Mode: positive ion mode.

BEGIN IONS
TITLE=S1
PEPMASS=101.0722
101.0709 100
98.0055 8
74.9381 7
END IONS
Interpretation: Ion formula probably C4H9N2O+. tR 8.4 min.

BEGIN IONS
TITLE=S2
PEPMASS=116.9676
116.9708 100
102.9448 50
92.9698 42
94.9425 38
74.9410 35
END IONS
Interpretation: Likely inorganic or metal-containing ion. Confidence 0.65. tR 8.4 min.

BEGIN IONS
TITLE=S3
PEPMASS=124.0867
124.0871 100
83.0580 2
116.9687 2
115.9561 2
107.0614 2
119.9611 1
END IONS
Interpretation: Ion formula C6H10N3+; adduct and structure open. tR 8.4 min.

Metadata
Species: Homo sapiens
Mass spectrometer: impact
This injection: extract: ethanol-water (9:1); clinical group: healthy; time: day 6; material: feces; method: C18 reverse phase, ESI positive, Maxis Impact HD
Study: Malawi Legume Study
Accession: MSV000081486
